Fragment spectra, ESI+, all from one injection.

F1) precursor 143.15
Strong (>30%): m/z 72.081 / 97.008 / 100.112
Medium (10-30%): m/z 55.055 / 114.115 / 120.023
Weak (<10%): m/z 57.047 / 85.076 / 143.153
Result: The ion at 72.081 would be the monomer if this is a proton-bound dimer. Retention 1144 s.

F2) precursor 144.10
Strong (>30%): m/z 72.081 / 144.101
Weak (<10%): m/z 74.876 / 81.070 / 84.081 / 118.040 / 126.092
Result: Small ions: 81.070 C6H9+, 72.081 C4H10N+. Retention 1149 s.

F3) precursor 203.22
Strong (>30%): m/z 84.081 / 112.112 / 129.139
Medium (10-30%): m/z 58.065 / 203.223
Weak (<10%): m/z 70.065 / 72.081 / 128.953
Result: No confident match or formula. Retention 1133 s.

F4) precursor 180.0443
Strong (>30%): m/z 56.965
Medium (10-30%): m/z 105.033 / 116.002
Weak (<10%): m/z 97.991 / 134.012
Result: Likely calcium adduct ion: CaC6H10N3O+. (p = 0.90). Retention 1144 s.

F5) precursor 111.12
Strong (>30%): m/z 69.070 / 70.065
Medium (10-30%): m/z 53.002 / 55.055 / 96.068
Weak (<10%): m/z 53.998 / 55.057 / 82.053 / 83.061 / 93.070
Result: Not annotated. Retention 1137 s.

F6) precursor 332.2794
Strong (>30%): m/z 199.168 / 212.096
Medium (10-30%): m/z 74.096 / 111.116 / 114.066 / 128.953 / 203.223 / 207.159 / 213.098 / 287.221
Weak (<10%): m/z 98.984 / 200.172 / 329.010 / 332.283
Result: Small ions: 74.096 C4H12N+. Retention 1145 s.

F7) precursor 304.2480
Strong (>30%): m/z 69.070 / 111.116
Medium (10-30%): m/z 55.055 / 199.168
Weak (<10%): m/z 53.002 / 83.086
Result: Small ions: 69.070 C5H9+. Retention 1143 s.

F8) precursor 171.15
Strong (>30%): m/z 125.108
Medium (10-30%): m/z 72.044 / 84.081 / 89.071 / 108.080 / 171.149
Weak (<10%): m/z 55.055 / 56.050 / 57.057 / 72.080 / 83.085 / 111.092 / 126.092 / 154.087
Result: Small ions: 125.108 C7H13N2+, 111.092 C6H11N2+, 89.071 C3H9N2O+, 84.081 C5H10N+, 72.044 C3H6NO+, 55.055 C4H7+. Retention 1145 s.

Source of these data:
Organism: Homo sapiens
Instrument: Q Exactive
This injection: smoking: NonSmoker; method: pHILIC, Q Exactive, positive mode MS/MS; material: urine; clinical group: resistant hypertension patients; extract: chloroform/methanol/water (1:3:1)
Project: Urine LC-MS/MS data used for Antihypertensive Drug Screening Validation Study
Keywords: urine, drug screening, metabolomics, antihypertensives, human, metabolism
